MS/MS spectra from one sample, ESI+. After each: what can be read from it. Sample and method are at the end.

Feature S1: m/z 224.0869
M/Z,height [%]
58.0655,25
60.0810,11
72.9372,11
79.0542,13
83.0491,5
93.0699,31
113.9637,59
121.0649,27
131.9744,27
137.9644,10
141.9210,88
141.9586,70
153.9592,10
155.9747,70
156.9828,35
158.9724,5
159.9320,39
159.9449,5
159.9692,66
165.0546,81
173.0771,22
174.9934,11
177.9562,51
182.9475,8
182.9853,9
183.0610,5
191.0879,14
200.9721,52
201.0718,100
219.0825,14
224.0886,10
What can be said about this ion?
Small ions: 121.0649 C8H9O+, 93.0699 C7H9+, 79.0542 C6H7+, 58.0655 C3H8N+. Retention 5.9 min.

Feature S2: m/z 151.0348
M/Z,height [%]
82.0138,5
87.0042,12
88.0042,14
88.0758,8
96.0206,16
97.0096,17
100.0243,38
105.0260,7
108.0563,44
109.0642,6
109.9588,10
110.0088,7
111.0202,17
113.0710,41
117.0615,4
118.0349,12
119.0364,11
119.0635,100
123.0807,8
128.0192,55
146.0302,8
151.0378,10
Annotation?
No confident match or formula. Retention 5.9 min.

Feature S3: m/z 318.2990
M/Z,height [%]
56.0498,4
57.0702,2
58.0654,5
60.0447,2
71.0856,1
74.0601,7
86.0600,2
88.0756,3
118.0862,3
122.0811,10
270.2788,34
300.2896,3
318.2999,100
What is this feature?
[M+H]+ of C18H39NO3; a weak lead is N,N-bis(2-hydroxyethyl)tetradecan-1-amine oxide, CCCCCCCCCCCCCC[N+]([O-])(CCO)CCO or something close to it. Class: Organonitrogen compounds. Confidence 0.68. Retention 5.9 min.
Assigned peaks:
- 318.2999 = C18H40NO3+ precursor
- 300.2896 = C18H38NO2+ (loss of H2O)
- 270.2788 = C17H36NO+ (loss of CH4O2)
- 122.0811 = C4H12NO3+ (loss of C14H28)
- 118.0862 = C5H12NO2+
- 88.0756 = C4H10NO+
- 86.0600 = C4H8NO+
- 74.0601 = C3H8NO+
- 71.0856 = C5H11+
- 60.0447 = C2H6NO+
- 58.0654 = C3H8N+
- 57.0702 = C4H9+
- 56.0498 = C3H6N+
Possible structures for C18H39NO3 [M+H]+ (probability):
- N,N-bis(2-hydroxyethyl)tetradecan-1-amine oxide, CCCCCCCCCCCCCC[N+]([O-])(CCO)CCO (68%)
- none of these (32%)

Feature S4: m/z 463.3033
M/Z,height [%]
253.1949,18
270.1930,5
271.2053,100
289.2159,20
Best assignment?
C27H43O6+; most likely C27H42O6 as [M+H]+. No structure assigned. Confidence 0.85. Retention 6.0 min.
Assigned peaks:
- 289.2159 = C19H29O2+ (loss of C8H14O4)
- 271.2053 = C19H27O+ (loss of C8H16O5)
- 253.1949 = C19H25+

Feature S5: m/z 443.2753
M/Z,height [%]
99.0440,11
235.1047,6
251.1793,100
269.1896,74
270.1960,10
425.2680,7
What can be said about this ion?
Best ion formula, uncertain: C27H39O5+. Confidence 0.75. Retention 6.0 min.
Assigned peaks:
- 425.2680 = C27H37O4+ (loss of H2O)
- 269.1896 = C19H25O+ (loss of C8H14O4)
- 251.1793 = C19H23+ (loss of C8H16O5)
- 99.0440 = C5H7O2+

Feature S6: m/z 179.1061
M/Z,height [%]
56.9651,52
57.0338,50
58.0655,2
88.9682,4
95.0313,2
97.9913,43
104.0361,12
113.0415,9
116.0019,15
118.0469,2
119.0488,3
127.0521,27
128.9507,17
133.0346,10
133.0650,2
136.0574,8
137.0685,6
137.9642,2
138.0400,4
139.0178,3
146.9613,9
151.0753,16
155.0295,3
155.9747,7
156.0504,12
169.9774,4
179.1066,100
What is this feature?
Best ion formula, uncertain: C11H15O2+. This spectrum alone may not be enough to confirm it. Some main peaks are unassigned, so the spectrum may be mixed. Retention 6.0 min.

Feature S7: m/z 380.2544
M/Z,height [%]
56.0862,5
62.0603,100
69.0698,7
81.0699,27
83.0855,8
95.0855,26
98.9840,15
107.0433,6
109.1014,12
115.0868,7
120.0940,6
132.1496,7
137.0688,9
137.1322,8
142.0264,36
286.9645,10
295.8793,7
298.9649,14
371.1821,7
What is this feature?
Formula candidates: C18H39NO5P+, score 0.53. If right, neutral C18H38NO5P, [M+H]+. Assuming C18H39NO5P+: assigned ions: 142.0264 C2H9NO4P+, 137.1322 C10H17+, 109.1014 C8H13+, 98.9840 H4O4P+, 95.0855 C7H11+, 83.0855 C6H11+, 81.0699 C6H9+, 69.0698 C5H9+, 62.0603 C2H8NO+. Retention 6.0 min.

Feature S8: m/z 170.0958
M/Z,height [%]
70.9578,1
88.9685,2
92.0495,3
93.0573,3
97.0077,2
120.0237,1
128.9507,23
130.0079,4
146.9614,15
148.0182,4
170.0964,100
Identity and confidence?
Best ion formula, uncertain: C12H12N+. Retention 6.1 min.

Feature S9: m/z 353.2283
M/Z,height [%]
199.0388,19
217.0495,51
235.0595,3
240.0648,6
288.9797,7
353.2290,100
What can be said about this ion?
Best ion formula, uncertain: C18H34NaO5+. This ion alone may not settle the call. Retention 6.1 min.

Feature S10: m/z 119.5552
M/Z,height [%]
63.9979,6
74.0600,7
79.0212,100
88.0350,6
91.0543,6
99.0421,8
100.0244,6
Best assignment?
Not annotated. Retention 6.1 min.

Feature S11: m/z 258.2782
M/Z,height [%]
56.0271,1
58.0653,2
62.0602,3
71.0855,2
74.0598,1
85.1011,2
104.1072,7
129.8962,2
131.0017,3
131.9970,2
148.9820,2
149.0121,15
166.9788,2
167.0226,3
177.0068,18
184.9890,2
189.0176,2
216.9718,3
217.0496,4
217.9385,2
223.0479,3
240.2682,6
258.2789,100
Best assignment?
Ion formula C16H36NO+; adduct and structure open. A better scan would help confirm this. Retention 6.2 min.

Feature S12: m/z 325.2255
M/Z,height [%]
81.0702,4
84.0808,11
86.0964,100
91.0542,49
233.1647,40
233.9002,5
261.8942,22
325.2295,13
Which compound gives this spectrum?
[M]+ of C21H29N2O, probably Denatonium, CC[N+](CC)(CC(=O)Nc1c(C)cccc1C)Cc1ccccc1. Class: Carboxylic acids and derivatives. Confidence 0.87. Retention 6.2 min.
Assigned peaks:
- 325.2295 = C21H29N2O+ precursor
- 233.1647 = C14H21N2O+ (loss of C7H8)
- 91.0542 = C7H7+ benzyl/tropylium
- 86.0964 = C5H12N+
- 84.0808 = C5H10N+
- 81.0702 = C6H9+
Possible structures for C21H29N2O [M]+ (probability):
- Denatonium, CC[N+](CC)(CC(=O)Nc1c(C)cccc1C)Cc1ccccc1 (87%)
- none of these (13%)

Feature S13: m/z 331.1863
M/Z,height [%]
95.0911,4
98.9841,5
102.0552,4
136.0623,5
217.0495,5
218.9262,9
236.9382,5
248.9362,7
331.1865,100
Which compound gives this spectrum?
Best ion formula, uncertain: C18H28NaO4+. A better scan would help confirm this. Retention 6.2 min.

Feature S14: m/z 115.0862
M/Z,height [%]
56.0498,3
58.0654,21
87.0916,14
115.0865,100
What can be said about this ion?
C5H11N2O+; most likely C5H10N2O as [M+H]+. No structure assigned. Confidence 0.90. Retention 6.2 min.
Assigned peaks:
- 115.0865 = C5H11N2O+ precursor
- 87.0916 = C4H11N2+ (loss of CO)
- 58.0654 = C3H8N+ (loss of C2H3NO)
- 56.0498 = C3H6N+ (loss of C2H5NO)
Possible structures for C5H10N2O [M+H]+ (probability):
- 1,3-Dimethyl-2-imidazolidinone, CN1CCN(C)C1=O (34%)
- 1-methylpiperazin-2-one, CN1CCNCC1=O (7%)
- none of these (59%)

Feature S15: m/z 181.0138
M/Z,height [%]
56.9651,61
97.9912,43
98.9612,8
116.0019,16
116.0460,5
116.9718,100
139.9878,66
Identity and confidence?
Likely inorganic or metal-containing ion. Confidence 0.80. Retention 6.2 min.

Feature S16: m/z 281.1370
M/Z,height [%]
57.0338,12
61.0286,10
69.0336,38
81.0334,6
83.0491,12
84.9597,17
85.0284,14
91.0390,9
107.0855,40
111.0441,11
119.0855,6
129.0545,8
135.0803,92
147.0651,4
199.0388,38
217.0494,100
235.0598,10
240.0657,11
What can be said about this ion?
Ion formula C15H21O5+; adduct and structure open. Confidence 0.99. Retention 6.2 min.
Assigned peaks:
- 147.0651 = C6H11O4+ (loss of C9H10O)
- 135.0803 = C9H11O+ (loss of C6H10O4)
- 129.0545 = C6H9O3+ (loss of C9H12O2)
- 119.0855 = C9H11+ (loss of C6H10O5)
- 111.0441 = C6H7O2+ (loss of C9H14O3)
- 107.0855 = C8H11+ (loss of C7H10O5)
- 91.0390 = C3H7O3+ (loss of C12H14O2)
- 85.0284 = C4H5O2+ (loss of C11H16O3)
- 83.0491 = C5H7O+ (loss of C10H14O4)
- 81.0334 = C5H5O+
- 69.0336 = C4H5O+
- 61.0286 = C2H5O2+
- 57.0338 = C3H5O+

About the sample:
Organism or sample type: Equus quagga boehmi
Instrument: Q Exactive
Method: LC-MS/MS, Q Exactive, DDA
Extract: 50% methanol
Material: feces
Title: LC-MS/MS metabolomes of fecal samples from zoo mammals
Keywords: Feces
